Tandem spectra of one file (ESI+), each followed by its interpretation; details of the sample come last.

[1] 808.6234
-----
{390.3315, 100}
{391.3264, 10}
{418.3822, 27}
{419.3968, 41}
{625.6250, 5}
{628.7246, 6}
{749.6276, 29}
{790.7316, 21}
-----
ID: Ion formula probably C47H87NO7P+. tR 62.9 min.

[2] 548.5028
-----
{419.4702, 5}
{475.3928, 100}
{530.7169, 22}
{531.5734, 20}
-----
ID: Ion formula probably C35H66NO3+. A better scan would help confirm this. Much of the strong signal is not assigned to this ion. tR 63.0 min.

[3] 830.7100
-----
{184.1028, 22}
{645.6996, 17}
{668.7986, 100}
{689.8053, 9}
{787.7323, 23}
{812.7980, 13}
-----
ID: Ion formula probably C47H97N3O6P+. Much of the strong signal is not assigned to this ion. tR 63.0 min.

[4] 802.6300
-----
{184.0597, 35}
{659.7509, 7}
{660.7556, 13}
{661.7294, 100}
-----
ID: Ion formula probably C45H89NO8P+. Much of the strong signal is not assigned to this ion. tR 63.0 min.

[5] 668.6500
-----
{264.2689, 26} "C18H34N+"
{265.2701, 18}
{282.2795, 41} "C18H36NO+"
{283.2643, 40} "C18H35O2+"
{300.2898, 44} "C18H38NO2+"
{301.2934, 32}
{311.2947, 41} "C20H39O2+"
{318.3004, 17} "C18H40NO3+"
{632.6285, 24}
{650.6382, 100}
-----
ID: Composition C42H86NO4+; not identified further. tR 63.1 min.

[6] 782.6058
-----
{390.3858, 7}
{391.3950, 36} "C27H51O+"
{392.3325, 100} "C28H42N+"
{393.2664, 4}
{764.6902, 19}
-----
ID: Ion formula probably C45H85NO7P+. tR 63.1 min.

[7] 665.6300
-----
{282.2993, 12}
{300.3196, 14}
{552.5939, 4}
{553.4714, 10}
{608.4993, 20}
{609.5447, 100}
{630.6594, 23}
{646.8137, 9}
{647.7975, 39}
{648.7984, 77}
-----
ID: Likely inorganic or metal-containing ion. tR 63.2 min.

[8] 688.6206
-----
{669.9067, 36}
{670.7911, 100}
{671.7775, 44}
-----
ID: Ion formula probably C42H83NNaO4+. Another ion of the same compound would help confirm this. tR 63.2 min.

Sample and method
Sample origin: Homo sapiens
MS platform: LTQ Orbitrap Velos
Study design: Lipidomics of primary human airway epithelial cells infected with recombinant icMERS-CoV or mock-treated, sampled over a 0 to 48 h time course. The design compares infected with time-matched mock cells to define the host lipid response.
Treatment: icMERS-CoV infection
Material: primary human airway epithelial cells
Method: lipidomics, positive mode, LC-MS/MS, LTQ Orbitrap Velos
Time: 36 h
Extract: MPLEx chloroform/methanol, lipid phase
Project: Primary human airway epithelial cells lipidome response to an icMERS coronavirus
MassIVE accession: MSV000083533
